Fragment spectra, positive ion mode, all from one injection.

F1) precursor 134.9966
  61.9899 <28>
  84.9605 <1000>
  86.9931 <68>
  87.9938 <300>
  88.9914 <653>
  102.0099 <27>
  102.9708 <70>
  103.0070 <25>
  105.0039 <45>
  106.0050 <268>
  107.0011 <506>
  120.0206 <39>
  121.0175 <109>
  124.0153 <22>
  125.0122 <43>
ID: Likely calcium adduct ion: CaC2H7O4+. Estimated probability 0.92. Retention time: 11.4 min.

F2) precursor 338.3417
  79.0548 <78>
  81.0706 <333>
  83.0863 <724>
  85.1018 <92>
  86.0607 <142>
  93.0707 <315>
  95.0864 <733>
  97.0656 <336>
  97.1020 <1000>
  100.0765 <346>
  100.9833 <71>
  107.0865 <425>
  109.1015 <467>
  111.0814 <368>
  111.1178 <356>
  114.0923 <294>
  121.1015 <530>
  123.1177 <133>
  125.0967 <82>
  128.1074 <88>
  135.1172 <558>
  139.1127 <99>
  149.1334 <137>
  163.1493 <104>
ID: Likely formula C22H43NO ([M+H]+, ion C22H44NO+). Class: Fatty Acyls. Estimated probability 0.95. Retention time: 11.4 min.
Fragment ions: 163.1493 = C12H19+ loss of C10H25NO; 149.1334 = C11H17+ loss of C11H27NO; 139.1127 = C9H15O+ loss of C13H29N; 135.1172 = C10H15+; 128.1074 = C7H14NO+; 125.0967 = C8H13O+; 123.1177 = C9H15+; 121.1015 = C9H13+; 114.0923 = C6H12NO+; 111.1178 = C8H15+; 111.0814 = C7H11O+; 109.1015 = C8H13+; 107.0865 = C8H11+; 100.0765 = C5H10NO+; 97.1020 = C7H13+; 97.0656 = C6H9O+; 95.0864 = C7H11+; 93.0707 = C7H9+; 86.0607 = C4H8NO+; 85.1018 = C6H13+; 83.0863 = C6H11+; 81.0706 = C6H9+; 79.0548 = C6H7+

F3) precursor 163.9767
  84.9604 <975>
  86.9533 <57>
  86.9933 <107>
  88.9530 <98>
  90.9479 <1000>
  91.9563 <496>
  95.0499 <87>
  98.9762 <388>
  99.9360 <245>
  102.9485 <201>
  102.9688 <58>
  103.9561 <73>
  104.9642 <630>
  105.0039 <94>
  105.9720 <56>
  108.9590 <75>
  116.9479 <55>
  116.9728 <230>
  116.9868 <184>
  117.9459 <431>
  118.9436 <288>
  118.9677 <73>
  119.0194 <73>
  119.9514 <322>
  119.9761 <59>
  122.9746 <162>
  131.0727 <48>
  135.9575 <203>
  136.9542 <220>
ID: Reads as inorganic or metal-containing ion. Estimated probability 0.80. Retention time: 11.4 min.

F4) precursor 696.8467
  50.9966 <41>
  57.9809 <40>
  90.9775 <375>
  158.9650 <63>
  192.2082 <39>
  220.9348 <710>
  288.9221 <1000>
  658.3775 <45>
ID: Reads as inorganic or metal-containing ion. Estimated probability 0.80. Retention time: 11.4 min.

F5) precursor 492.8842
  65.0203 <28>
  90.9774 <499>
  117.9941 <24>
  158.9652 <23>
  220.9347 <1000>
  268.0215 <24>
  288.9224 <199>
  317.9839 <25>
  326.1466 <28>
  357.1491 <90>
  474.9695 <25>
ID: Reads as inorganic or metal-containing ion. Estimated probability 0.80. Retention time: 11.4 min.

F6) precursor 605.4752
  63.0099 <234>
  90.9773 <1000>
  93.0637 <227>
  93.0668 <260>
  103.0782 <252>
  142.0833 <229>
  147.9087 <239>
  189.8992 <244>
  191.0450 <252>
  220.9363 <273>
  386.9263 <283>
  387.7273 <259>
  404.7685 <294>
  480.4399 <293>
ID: Tentative composition C35H66NaO6+. This scan alone may not settle the call. Much of the strong signal is not assigned to this ion. Retention time: 11.4 min.

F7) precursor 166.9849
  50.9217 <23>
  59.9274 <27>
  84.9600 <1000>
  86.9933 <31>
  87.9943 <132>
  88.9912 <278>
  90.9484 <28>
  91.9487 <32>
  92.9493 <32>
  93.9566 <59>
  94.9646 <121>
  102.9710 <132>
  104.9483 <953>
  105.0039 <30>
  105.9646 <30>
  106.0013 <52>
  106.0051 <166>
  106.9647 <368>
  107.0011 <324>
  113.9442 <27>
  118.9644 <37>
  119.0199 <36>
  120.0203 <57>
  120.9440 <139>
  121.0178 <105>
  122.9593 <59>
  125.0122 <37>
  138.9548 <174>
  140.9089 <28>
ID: Reads as inorganic or metal-containing ion. Estimated probability 0.80. Retention time: 11.4 min.

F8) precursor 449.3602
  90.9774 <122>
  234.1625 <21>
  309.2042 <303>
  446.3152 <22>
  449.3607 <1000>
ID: Tentative composition C26H50NaO4+. Class: Fatty Acyls. Estimated probability 0.59. Retention time: 11.4 min.
Fragment ions: 449.3607 = precursor; 309.2042 = C16H30NaO4+ loss of C10H20
Ranked candidates for C26H50O4 [M+Na]+: bis(8-methylnonyl) hexanedioate, CC(C)CCCCCCCOC(=O)CCCCC(=O)OCCCCCCCC(C)C: 27%; not listed: 73%

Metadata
Mass spectrometer: Thermo Fusion
Material: metabolite standards
Run type: standard
Dataset: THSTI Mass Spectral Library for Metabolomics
